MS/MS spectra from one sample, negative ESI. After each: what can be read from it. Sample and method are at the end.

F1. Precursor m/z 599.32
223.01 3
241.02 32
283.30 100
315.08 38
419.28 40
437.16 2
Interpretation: Tentative composition C27H52O12P-. The call may need more than this one scan. Retention 70.8 min. Energy setting: 35.

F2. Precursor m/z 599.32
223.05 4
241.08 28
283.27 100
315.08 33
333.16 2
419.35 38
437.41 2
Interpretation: Tentative composition C27H52O12P-. The call may need more than this one scan. Retention 70.0 min. Energy setting: 35.

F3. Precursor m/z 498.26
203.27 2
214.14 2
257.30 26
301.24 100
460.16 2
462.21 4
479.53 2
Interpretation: A weak lead: LPE 20:5, C25H42NO7P, [M-H]-. The call may need more than this one scan. (p = 0.60). Retention 74.4 min. Energy setting: 35.

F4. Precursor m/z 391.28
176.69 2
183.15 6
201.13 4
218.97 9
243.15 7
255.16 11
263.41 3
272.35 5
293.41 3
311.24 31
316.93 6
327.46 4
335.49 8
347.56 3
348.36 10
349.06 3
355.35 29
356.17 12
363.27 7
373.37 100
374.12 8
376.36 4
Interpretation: Tentative composition C24H39O4-. The call may need more than this one scan. Retention 72.8 min. Energy setting: 35.

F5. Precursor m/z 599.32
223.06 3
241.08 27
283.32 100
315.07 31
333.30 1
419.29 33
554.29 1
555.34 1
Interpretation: Tentative composition C27H52O12P-. The call may need more than this one scan. Retention 71.7 min. Energy setting: 35.

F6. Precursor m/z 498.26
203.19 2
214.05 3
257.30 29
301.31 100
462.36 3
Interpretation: Tentative composition C25H41NO7P-. The call may need more than this one scan. Retention 74.4 min. Energy setting: 35.

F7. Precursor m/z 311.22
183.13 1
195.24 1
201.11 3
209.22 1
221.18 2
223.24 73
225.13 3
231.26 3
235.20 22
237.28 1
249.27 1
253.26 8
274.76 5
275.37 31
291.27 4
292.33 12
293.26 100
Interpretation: Tentative composition C18H31O4-. The call may need more than this one scan. Retention 74.1 min. Energy setting: 35.

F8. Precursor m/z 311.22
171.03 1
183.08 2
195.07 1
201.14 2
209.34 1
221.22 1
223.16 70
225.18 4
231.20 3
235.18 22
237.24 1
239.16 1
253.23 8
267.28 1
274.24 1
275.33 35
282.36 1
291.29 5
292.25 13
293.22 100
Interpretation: Tentative composition C18H31O4-. The call may need more than this one scan. Retention 74.1 min. Energy setting: 35.

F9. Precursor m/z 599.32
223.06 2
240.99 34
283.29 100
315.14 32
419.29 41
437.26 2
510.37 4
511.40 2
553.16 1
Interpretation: Tentative composition C27H52O12P-. The call may need more than this one scan. Retention 71.2 min. Energy setting: 35.

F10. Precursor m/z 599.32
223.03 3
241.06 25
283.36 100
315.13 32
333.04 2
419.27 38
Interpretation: Tentative composition C27H52O12P-. The call may need more than this one scan. Retention 70.4 min. Energy setting: 35.

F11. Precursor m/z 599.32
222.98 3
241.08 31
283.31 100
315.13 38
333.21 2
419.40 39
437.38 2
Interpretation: Tentative composition C27H52O12P-. The call may need more than this one scan. Retention 70.8 min. Energy setting: 35.

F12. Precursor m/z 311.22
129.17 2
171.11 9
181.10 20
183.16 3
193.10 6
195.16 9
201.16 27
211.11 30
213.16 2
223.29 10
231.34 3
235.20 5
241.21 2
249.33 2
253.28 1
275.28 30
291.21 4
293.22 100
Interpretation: Tentative composition C18H31O4-. The call may need more than this one scan. Retention 74.6 min. Energy setting: 35.

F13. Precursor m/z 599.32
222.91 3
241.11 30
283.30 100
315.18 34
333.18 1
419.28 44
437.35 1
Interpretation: Tentative composition C27H52O12P-. The call may need more than this one scan. (p = 0.80). Retention 69.9 min. Energy setting: 35.

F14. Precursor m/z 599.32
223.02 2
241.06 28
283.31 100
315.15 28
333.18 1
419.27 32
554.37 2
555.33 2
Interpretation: Tentative composition C27H52O12P-. The call may need more than this one scan. Retention 71.7 min. Energy setting: 35.

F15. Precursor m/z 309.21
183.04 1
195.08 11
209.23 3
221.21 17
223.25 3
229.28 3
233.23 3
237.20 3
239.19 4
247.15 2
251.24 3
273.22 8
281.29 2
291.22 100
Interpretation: Tentative composition C18H29O4-. The call may need more than this one scan. Retention 73.7 min. Energy setting: 35.

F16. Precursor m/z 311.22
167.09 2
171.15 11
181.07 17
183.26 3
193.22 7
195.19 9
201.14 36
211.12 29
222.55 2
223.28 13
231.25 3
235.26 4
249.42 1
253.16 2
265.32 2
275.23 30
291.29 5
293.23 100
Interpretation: Tentative composition C18H31O4-. The call may need more than this one scan. Retention 74.5 min. Energy setting: 35.

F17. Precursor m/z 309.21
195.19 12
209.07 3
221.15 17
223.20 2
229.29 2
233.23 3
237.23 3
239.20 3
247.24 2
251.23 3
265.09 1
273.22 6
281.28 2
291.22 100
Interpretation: Tentative composition C18H29O4-. The call may need more than this one scan. Retention 73.7 min. Energy setting: 35.

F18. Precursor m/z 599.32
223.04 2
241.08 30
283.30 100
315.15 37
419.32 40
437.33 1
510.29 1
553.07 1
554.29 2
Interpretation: A weak lead: LPI 18:0, C27H53O12P, [M-H]-. The call may need more than this one scan. (p = 0.57). Retention 71.3 min. Energy setting: 35.

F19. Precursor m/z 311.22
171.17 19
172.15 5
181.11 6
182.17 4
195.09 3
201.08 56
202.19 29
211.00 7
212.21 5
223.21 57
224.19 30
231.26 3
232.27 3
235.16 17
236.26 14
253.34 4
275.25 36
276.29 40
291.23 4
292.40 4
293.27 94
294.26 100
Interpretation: Tentative composition C18H31O4-. The call may need more than this one scan. Retention 74.4 min. Energy setting: 35.

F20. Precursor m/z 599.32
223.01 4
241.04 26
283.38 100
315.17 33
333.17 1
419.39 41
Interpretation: Tentative composition C27H52O12P-. The call may need more than this one scan. Retention 70.3 min. Energy setting: 35.

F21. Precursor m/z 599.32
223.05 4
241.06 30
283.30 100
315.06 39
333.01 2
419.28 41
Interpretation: A weak lead: LPI 18:0, C27H53O12P, [M-H]-. The call may need more than this one scan. (p = 0.57). Retention 69.9 min. Energy setting: 35.

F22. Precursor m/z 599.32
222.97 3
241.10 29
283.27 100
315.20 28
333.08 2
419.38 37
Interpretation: Tentative composition C27H52O12P-. The call may need more than this one scan. Retention 70.4 min. Energy setting: 35.

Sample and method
Listed for the study as a whole: food metagenome, blank sample
Acquired on: LTQ-FT (Thermo Fisher Scientific)
Sample: food: Pork hum; organism: food metagenome
Data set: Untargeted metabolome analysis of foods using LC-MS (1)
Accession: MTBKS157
